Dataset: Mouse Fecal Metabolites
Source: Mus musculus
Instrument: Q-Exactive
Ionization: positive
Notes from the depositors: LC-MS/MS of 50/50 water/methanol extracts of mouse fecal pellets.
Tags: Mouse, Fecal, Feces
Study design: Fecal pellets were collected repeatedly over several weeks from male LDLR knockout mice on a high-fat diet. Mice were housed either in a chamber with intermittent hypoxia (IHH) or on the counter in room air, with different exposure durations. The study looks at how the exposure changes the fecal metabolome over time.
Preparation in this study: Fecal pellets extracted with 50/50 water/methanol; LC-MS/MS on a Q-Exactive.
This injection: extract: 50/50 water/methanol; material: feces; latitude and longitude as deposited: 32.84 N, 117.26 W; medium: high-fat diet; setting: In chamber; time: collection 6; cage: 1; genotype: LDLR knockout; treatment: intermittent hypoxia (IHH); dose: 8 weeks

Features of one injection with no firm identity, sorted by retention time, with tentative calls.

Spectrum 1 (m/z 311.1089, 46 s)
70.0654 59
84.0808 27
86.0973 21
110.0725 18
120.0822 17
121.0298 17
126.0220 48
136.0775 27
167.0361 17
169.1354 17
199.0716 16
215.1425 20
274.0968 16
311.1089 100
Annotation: Low-mass fragments fit 86.0973 C5H12N+, 84.0808 C5H10N+, 70.0654 C4H8N+. Possible markers: 86.0973 (leucine or isoleucine immonium), 84.0808 (lysine or pipecolate immonium), 70.0654 (proline immonium). No formula scored well. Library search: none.

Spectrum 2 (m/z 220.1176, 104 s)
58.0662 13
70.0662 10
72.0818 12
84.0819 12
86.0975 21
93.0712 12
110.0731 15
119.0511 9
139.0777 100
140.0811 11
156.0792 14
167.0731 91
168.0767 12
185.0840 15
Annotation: Ion formula probably C9H18NO5+. This spectrum alone may not be enough to confirm it. Some main peaks are unassigned, so the spectrum may be mixed.

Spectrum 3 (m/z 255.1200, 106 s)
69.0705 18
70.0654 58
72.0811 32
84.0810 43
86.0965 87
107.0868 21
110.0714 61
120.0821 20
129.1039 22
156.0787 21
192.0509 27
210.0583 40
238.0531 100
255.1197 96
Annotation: Low-mass fragments fit 86.0965 C5H12N+, 84.0810 C5H10N+, 72.0811 C4H10N+, 70.0654 C4H8N+, 69.0705 C5H9+. Possible markers: 86.0965 (leucine or isoleucine immonium), 84.0810 (lysine or pipecolate immonium), 70.0654 (proline immonium). No formula scored well. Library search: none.

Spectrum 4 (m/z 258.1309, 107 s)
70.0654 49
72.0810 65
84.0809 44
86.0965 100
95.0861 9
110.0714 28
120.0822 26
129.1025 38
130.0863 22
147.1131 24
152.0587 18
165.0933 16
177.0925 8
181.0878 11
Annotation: Low-mass fragments fit 95.0861 C7H11+, 86.0965 C5H12N+, 84.0809 C5H10N+, 72.0810 C4H10N+, 70.0654 C4H8N+. Possible markers: 86.0965 (leucine or isoleucine immonium), 84.0809 (lysine or pipecolate immonium), 70.0654 (proline immonium). No formula scored well. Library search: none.

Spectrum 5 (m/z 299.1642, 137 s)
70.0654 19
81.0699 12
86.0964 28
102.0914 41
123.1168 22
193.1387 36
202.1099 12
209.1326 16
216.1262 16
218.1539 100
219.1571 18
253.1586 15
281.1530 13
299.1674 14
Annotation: Neutral losses: H2O to 281.1530, CH2O2 to 253.1586. Low-mass fragments fit 123.1168 C9H15+, 86.0964 C5H12N+, 81.0699 C6H9+, 70.0654 C4H8N+. Possible markers: 86.0964 (leucine or isoleucine immonium), 70.0654 (proline immonium). No formula scored well. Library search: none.

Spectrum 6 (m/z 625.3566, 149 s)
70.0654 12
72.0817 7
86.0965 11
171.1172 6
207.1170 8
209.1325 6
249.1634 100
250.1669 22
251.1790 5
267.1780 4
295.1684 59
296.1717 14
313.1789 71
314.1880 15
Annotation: Possibly a dimer of the ion at 313.1789. Low-mass fragments fit 171.1172 C13H15+, 86.0965 C5H12N+, 72.0817 C4H10N+, 70.0654 C4H8N+. No formula scored well. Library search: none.

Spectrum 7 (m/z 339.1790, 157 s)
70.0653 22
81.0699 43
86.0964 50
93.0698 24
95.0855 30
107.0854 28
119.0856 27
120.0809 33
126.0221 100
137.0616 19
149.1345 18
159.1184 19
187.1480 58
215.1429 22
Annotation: Low-mass fragments fit 120.0809 C8H10N+, 119.0856 C9H11+, 107.0854 C8H11+, 95.0855 C7H11+, 93.0698 C7H9+, 86.0964 C5H12N+, 81.0699 C6H9+, 70.0653 C4H8N+. Possible markers: 120.0809 (phenylalanine immonium), 86.0964 (leucine or isoleucine immonium), 70.0653 (proline immonium). No formula scored well. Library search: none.

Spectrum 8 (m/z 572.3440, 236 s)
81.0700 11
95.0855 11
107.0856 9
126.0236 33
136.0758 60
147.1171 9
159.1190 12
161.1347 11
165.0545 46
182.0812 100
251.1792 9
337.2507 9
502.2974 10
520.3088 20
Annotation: Low-mass fragments fit 147.1171 C11H15+, 107.0856 C8H11+, 95.0855 C7H11+, 81.0700 C6H9+. No formula scored well. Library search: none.

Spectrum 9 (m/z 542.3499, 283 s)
81.0708 34 C6H9+
95.0855 34 C7H11+
107.0856 29 C8H11+
109.1025 29
121.1028 26
126.0236 61
133.1013 27 C10H13+
147.1190 33
161.1345 37
201.1639 46 C15H21+
215.1797 42 C16H23+
381.3154 30 C27H41O+
506.3294 100 C29H48NO4S+ loss of 2 H2O
507.3307 41
Annotation: C29H52NO6S+; most likely C29H51NO6S as [M+H]+. No structure assigned. Class: Steroids and steroid derivatives.
Ranked candidates for C29H51NO6S [M+H]+: 3alpha,7alpha-dihydroxy-5beta-cholestan-26-oyl taurine, CC(CCCC(C)C1CCC2C3C(O)CC4CC(O)CCC4(C)C3CCC12C)C(=O)NCCS(=O)(=O)O 0.19; CC(CCCCCC(=O)NCCS(=O)(=O)O)C1CCC2C3CCC4CC(O)CCC4(C)C3CC(O)C12C (in silico) 0.04; something else 0.77
